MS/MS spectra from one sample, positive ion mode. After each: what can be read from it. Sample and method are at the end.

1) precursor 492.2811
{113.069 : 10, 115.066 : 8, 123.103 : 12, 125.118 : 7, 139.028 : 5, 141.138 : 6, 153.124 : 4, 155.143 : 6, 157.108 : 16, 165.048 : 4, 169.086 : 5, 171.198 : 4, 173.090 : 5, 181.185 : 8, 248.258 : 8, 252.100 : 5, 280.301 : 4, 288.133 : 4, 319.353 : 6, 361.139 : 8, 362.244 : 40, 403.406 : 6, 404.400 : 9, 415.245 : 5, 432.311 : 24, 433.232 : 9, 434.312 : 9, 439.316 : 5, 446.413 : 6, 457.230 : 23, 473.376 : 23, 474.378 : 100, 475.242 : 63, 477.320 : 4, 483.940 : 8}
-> By mass alone: 157.108 C6H13N4O+, 155.143 C10H19O+, 141.138 C8H17N2+. No formula scored well. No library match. Eluted at 11.4 min.

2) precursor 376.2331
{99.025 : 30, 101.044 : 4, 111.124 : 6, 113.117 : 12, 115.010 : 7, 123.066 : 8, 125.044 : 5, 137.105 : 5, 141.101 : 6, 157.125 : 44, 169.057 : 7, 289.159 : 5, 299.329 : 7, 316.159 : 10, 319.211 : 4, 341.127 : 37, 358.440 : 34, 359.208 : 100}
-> Losses from the precursor: NH3 to 359.208. By mass alone: 123.066 C5H7N4+. No formula scored well. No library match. Eluted at 12.1 min.

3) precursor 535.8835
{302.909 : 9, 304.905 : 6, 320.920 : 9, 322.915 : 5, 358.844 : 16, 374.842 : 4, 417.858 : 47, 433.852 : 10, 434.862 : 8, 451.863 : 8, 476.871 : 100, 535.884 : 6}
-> Likely inorganic or metal-containing ion. Eluted at 29.9 min.

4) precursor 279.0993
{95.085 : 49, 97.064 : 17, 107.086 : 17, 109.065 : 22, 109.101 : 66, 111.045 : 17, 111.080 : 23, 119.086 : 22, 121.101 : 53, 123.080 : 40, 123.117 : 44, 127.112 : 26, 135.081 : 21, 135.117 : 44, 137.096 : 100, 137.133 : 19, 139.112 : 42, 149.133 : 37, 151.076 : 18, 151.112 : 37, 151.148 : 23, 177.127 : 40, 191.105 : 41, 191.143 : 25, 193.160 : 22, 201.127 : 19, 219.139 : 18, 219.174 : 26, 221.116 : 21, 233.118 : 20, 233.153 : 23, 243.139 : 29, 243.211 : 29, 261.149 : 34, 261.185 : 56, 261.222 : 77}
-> By mass alone: 137.096 C9H13O+, 121.101 C9H13+, 109.101 C8H13+. No formula scored well. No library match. Eluted at 4.6 min.

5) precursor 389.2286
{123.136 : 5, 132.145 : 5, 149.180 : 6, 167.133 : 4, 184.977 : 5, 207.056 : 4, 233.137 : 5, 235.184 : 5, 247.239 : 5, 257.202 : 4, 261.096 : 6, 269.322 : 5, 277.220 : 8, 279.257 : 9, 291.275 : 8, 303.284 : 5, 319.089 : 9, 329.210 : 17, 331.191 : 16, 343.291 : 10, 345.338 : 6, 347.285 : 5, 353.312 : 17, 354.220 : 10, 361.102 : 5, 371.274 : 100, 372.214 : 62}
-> Ion formula probably C21H34NaO5+. A better scan would help confirm this. Eluted at 9.6 min.

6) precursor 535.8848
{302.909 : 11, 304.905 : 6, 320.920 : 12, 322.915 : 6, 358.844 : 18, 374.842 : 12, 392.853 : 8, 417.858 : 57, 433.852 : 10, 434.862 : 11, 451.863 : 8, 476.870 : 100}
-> Likely inorganic or metal-containing ion. Eluted at 6.5 min.

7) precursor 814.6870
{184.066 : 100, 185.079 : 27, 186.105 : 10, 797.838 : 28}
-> Ion formula probably C47H94N2O6P+. The selected precursor is its M+1 isotope peak. Eluted at 23.4 min.

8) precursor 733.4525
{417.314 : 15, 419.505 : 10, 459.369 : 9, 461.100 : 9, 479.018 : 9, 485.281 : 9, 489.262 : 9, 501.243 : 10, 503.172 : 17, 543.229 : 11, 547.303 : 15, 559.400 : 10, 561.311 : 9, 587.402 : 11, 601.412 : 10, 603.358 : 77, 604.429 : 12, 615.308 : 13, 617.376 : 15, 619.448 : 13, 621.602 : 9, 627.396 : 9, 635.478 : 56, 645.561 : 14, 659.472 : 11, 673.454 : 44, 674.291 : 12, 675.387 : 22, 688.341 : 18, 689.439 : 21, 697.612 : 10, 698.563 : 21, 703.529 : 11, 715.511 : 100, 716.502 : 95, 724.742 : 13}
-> Losses from the precursor: H3PO4 to 635.478, C5H8O4 to 601.412. No formula scored well. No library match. Eluted at 10.2 min.

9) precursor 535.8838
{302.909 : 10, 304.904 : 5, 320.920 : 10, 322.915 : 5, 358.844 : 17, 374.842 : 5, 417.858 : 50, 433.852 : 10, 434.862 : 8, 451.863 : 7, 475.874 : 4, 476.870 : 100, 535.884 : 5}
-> Likely inorganic or metal-containing ion. Eluted at 30.6 min.

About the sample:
Acquired on: LTQ Velos ETD
Sample: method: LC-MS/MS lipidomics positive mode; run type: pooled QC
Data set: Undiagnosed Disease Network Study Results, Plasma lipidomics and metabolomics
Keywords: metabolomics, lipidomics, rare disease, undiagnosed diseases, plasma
